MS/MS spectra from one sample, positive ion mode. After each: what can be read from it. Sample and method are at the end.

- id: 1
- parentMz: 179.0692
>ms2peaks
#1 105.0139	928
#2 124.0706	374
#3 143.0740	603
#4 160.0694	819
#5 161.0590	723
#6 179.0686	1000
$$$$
Best ion formula, uncertain: C10H11O3+. Another ion of the same compound would help confirm this. RT 2.1 min.

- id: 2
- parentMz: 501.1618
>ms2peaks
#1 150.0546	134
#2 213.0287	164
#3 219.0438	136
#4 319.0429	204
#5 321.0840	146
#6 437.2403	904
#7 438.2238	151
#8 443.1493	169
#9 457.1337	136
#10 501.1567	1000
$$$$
Best ion formula, uncertain: C20H30NaO13+. Another ion of the same compound would help confirm this. RT 2.3 min.

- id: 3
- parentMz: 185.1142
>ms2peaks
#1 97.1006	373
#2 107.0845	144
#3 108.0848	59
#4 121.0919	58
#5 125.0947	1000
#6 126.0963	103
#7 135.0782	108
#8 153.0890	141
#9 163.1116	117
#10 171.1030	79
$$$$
Neutral losses: CH4O to 153.0890, C2H4O2 to 125.0947. No confident formula. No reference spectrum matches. RT 3.9 min.

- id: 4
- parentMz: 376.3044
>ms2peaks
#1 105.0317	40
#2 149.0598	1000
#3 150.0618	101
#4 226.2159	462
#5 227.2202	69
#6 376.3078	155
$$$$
Ranked ion formulas (unconfirmed): C20H42NO5+ (score 0.62, explains 74%). Under C20H42NO5+: fragments: 226.2159 C14H28NO+, 149.0598 C9H9O2+, 105.0317 C7H5O+. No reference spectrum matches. RT 5.4 min.

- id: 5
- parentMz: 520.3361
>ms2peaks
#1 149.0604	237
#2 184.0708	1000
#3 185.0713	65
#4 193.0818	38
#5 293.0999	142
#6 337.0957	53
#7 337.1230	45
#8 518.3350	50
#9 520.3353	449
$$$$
Best ion formula, uncertain: C26H51NO7P+. RT 5.5 min.
Fragment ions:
  520.3353 = precursor
  149.0604 = C9H9O2+

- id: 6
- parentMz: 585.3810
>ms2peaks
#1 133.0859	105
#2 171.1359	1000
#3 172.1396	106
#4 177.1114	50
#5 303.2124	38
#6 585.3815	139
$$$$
Tentatively CCCCCCCC(=O)OCCOCCOCCOCCOCCOCCOCCOCCOCCOCCO (C28H56O12, [M+H]+). RT 5.0 min.
Candidates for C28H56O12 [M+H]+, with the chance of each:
  CCCCCCCC(=O)OCCOCCOCCOCCOCCOCCOCCOCCOCCOCCO, p=0.55
  CCCCC(CC)C(=O)OCCOCCOCCOCCOCCOCCOCCOCCOCCOCCO, p=0.11
  other, p=0.34
Fragment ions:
  585.3815 = precursor
  177.1114 = C8H17O4+
  171.1359 = C10H19O2+
  133.0859 = C6H13O3+

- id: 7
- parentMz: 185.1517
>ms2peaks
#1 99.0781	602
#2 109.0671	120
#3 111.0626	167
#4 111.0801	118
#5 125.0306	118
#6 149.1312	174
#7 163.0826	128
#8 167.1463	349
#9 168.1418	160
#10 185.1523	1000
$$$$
C11H21O2+; most likely C11H20O2 as [M+H]+. No structure assigned. RT 3.2 min.

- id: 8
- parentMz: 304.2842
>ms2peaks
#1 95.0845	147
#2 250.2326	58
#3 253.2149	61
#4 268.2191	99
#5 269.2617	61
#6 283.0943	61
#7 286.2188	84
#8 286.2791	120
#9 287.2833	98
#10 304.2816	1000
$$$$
Best ion formula, uncertain: C17H38NO3+. RT 5.0 min.

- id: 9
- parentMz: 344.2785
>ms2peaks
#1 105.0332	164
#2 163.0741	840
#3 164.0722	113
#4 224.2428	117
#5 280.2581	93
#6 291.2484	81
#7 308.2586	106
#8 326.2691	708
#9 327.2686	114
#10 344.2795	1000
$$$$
Best ion formula, uncertain: C19H38NO4+. RT 4.8 min.
Fragment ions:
  344.2795 = precursor
  326.2691 = C19H36NO3+
  308.2586 = C19H34NO2+
  163.0741 = C10H11O2+
  105.0332 = C7H5O+

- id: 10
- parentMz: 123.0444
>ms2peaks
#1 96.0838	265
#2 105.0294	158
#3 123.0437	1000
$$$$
Composition C7H7O2+; not identified further. Possibly formed in the source. RT 3.5 min.

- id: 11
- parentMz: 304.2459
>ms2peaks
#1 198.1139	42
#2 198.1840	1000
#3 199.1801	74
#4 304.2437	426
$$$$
C16H34NO4+; most likely C16H33NO4 as [M+H]+. No structure assigned. A better scan would help confirm this. RT 4.6 min.
Candidates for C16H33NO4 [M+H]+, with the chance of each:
  CCCCCCCCCC(=O)NCCOCCOCCO (in silico), p=0.21
  other, p=0.79
Fragment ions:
  198.1840 = C12H24NO+

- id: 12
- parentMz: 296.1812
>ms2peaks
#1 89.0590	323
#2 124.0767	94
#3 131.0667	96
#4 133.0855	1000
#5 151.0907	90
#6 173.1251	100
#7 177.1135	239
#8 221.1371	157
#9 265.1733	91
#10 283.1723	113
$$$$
Small ions: 89.0590 C4H9O2+. Often a marker: 89.0590 (polyethylene glycol unit); isomers are possible. Ranked ion formulas (unconfirmed): C16H26NO4+ (score 0.10, explains 41%). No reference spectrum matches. RT 2.9 min.

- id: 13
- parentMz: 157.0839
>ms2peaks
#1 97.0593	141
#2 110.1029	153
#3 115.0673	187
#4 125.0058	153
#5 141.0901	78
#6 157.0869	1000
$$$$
Best ion formula, uncertain: C8H13O3+. A better scan would help confirm this. RT 2.1 min.

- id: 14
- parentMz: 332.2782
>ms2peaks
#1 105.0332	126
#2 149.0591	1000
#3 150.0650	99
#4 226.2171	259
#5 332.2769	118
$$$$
Best ion formula, uncertain: C18H38NO4+. RT 5.4 min.

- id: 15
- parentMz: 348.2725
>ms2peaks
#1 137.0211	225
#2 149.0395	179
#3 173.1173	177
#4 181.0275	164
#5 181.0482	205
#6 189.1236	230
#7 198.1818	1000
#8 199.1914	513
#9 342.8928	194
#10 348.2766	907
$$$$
Composition C18H38NO5+; not identified further. A better scan would help confirm this. RT 4.7 min.

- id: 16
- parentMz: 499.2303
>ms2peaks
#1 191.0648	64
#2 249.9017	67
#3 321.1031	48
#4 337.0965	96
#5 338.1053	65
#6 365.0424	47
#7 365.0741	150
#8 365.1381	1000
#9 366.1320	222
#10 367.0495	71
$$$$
C26H36NaO8+; most likely C13H18O4 as [2M+Na]+. No structure assigned. Another ion of the same compound would help confirm this. RT 1.0 min.
Fragment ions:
  365.1381 = C20H22NaO5+

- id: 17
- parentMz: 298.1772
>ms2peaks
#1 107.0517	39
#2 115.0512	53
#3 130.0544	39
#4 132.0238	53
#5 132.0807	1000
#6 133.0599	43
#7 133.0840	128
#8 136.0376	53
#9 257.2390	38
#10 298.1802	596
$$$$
Ranked ion formulas (unconfirmed): C11H28N3O4S+ (score 0.60, explains 70%). Top candidate: [M+H]+ of C11H27N3O4S. Under C11H28N3O4S+: fragments: 136.0376 C7H6NO2+, 133.0599 C4H9N2O3+, 132.0807 C9H10N+, 115.0512 C4H7N2O2+. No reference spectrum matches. RT 4.4 min.

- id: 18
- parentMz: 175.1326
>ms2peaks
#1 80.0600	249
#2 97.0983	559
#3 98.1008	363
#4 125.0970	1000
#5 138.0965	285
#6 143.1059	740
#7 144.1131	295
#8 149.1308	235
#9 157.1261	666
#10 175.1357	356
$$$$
Best ion formula, uncertain: C9H19O3+. Much of the strong signal is not assigned to this ion. RT 3.5 min.

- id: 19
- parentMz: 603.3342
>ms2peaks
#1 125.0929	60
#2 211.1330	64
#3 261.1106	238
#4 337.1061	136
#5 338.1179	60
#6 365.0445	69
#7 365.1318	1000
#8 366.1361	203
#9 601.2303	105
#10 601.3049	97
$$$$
Best ion formula, uncertain: C30H51O12+. The call may need more than this one scan. Much of the strong signal is not assigned to this ion. RT 4.4 min.

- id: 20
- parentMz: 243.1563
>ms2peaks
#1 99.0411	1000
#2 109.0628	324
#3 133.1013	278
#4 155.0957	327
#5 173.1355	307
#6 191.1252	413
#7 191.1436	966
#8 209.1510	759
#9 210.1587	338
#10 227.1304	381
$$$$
No confident formula. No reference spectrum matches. RT 3.7 min.

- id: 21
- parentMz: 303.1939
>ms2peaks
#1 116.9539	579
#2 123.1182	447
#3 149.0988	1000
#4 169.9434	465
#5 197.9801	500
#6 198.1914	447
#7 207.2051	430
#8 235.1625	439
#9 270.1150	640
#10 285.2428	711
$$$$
Small ions: 123.1182 C9H15+. No confident formula. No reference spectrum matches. RT 5.2 min.

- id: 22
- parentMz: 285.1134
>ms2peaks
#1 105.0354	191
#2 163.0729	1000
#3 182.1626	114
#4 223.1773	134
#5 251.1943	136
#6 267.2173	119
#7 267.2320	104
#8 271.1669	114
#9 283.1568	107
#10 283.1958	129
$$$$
Best ion formula, uncertain: C17H17O4+. Much of the strong signal is not assigned to this ion. RT 5.8 min.

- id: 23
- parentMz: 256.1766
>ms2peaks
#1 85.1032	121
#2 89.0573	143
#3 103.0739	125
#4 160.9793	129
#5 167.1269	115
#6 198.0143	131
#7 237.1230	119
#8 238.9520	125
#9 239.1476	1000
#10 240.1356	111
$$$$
No confident formula. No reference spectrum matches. RT 1.7 min.

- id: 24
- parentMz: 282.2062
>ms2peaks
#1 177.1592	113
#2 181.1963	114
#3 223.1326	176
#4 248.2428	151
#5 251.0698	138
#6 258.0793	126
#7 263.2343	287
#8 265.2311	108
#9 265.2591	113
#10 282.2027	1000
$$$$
Neutral losses: C3H9N to 223.1326. No confident formula. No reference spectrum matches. RT 4.6 min.

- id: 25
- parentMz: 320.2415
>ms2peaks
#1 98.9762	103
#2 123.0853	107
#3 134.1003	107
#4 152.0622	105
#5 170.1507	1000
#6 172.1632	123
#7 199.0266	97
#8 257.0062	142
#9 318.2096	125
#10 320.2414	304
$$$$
Best ion formula, uncertain: C16H34NO5+. A better scan would help confirm this. Much of the strong signal is not assigned to this ion. RT 4.0 min.

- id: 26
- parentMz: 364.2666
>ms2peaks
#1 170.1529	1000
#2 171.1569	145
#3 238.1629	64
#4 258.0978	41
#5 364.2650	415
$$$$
Ranked ion formulas (unconfirmed): C18H38NO6+ (score 0.13, explains 35%); C22H38NOS+ (score 0.12, explains 38%). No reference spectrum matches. RT 4.0 min.

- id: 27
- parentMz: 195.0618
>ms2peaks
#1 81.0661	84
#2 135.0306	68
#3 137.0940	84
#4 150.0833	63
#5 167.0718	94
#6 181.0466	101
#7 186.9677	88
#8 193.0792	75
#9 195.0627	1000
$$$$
Best ion formula, uncertain: C8H12NaO4+. Another ion of the same compound would help confirm this. RT 2.5 min.

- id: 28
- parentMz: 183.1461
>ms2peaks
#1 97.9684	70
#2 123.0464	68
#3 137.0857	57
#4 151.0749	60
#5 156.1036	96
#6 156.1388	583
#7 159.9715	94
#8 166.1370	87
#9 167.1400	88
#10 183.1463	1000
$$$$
No confident formula. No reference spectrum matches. RT 3.2 min.

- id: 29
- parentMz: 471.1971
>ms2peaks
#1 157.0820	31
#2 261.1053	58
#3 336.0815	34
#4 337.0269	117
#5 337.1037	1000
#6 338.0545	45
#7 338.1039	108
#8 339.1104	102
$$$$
Best ion formula, uncertain: C24H32NaO8+. RT 0.9 min.
Fragment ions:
  339.1104 = C16H19O8+
  337.1037 = C18H18NaO5+

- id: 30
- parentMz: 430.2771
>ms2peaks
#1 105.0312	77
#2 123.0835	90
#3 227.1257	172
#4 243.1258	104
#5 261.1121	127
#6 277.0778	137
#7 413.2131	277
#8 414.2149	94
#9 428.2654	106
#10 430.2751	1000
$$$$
No confident formula. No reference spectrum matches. RT 4.1 min.

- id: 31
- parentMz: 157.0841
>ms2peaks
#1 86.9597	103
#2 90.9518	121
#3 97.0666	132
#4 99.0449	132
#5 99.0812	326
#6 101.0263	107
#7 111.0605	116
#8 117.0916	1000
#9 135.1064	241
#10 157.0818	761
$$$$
Ranked ion formulas (unconfirmed): C8H13O3+ (score 0.39, explains 47%). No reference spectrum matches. RT 3.4 min.

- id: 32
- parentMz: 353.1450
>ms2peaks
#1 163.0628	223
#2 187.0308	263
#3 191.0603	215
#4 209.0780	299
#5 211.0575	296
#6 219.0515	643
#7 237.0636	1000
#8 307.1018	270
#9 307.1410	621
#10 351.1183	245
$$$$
Best ion formula, uncertain: C20H21N2O4+. A better scan would help confirm this. RT 1.0 min.
Fragment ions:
  307.1410 = C19H19N2O2+
  237.0636 = C14H9N2O2+
  191.0603 = C13H7N2+

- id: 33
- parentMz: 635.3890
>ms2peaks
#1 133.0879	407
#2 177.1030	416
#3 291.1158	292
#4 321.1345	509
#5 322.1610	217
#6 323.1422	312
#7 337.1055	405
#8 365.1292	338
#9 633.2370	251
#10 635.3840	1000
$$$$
Best ion formula, uncertain: C28H59O15+. A better scan would help confirm this. RT 3.0 min.

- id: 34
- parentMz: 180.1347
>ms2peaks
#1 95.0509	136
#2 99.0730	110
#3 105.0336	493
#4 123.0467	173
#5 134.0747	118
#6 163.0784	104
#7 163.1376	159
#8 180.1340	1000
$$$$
Best ion formula, uncertain: C9H19NNaO+. Another ion of the same compound would help confirm this. RT 3.7 min.

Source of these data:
Source given for the study: environmental samples
Mass spectrometer: maXis
Material: soil swab near human cadaver
Method: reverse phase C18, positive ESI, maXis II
Setting: temperate forest facility
Treatment: cadaver decomposition
Dataset: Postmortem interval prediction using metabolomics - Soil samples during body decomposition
